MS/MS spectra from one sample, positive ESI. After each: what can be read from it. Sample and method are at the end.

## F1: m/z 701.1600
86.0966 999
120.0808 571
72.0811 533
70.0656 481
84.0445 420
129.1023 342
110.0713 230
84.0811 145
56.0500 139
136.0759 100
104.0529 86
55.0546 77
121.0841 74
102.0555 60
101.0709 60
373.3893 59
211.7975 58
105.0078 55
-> Low-mass fragments fit 136.0759 C8H10NO+, 129.1023 C6H13N2O+, 120.0808 C8H10N+, 110.0713 C5H8N3+, 102.0555 C4H8NO2+, 101.0709 C4H9N2O+, 86.0966 C5H12N+, 84.0811 C5H10N+, 84.0445 C4H6NO+, 72.0811 C4H10N+, 70.0656 C4H8N+, 56.0500 C3H6N+, 55.0546 C4H7+. Often a marker: 120.0808 (phenylalanine immonium), 110.0713 (histidine immonium), 86.0966 (leucine or isoleucine immonium); isomers are possible. Formula: undetermined. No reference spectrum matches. RT = 5.7 min

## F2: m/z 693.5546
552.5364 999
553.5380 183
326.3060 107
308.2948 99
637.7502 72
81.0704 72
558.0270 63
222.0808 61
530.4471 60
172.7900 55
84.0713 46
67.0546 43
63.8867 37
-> Likely the lipid PE-Cer 35:0;O3 (C37H77N2O7P, [M+H]+). RT = 7.8 min.
Annotated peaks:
- 552.5364 C35H70NO3+
- 326.3060 C20H40NO2+
- 308.2948 C20H38NO+
- 81.0704 C6H9+
- 67.0546 C5H7+

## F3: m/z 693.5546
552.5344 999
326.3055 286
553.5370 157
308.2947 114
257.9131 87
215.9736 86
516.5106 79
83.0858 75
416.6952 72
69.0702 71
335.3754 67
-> Likely the lipid PE-Cer 35:0;O3 (C37H77N2O7P, [M+H]+). RT = 8.3 min.
Annotated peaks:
- 552.5344 C35H70NO3+
- 326.3055 C20H40NO2+
- 308.2947 C20H38NO+
- 83.0858 C6H11+
- 69.0702 C5H9+

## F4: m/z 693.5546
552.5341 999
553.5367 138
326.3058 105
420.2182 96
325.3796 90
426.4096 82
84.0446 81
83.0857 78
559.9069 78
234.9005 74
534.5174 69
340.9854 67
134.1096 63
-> Likely the lipid PE-Cer 35:0;O3 (C37H77N2O7P, [M+H]+). RT = 7.3 min.
Annotated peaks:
- 552.5341 C35H70NO3+
- 326.3058 C20H40NO2+
- 84.0446 C4H6NO+
- 83.0857 C6H11+

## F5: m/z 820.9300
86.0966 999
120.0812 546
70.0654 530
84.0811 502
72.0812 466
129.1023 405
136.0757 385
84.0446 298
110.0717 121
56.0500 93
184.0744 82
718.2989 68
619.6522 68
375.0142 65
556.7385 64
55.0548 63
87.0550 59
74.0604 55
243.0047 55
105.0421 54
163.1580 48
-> Low-mass fragments fit 136.0757 C8H10NO+, 129.1023 C6H13N2O+, 120.0812 C8H10N+, 110.0717 C5H8N3+, 87.0550 C3H7N2O+, 86.0966 C5H12N+, 84.0811 C5H10N+, 84.0446 C4H6NO+, 74.0604 C3H8NO+, 72.0812 C4H10N+, 70.0654 C4H8N+, 56.0500 C3H6N+, 55.0548 C4H7+. Often a marker: 136.0757 (tyrosine immonium), 120.0812 (phenylalanine immonium), 84.0811 (lysine or pipecolate immonium); isomers are possible. Formula: undetermined. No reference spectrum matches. RT = 5.6 min

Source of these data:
Sample origin: Mus musculus
MS platform: Q Exactive
Method: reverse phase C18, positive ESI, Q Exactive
Material: esophagus
Extract: methanol-water (1:1)
Data set: ABX 3D Mouse Plates 1-16
Keywords: 3DMouse
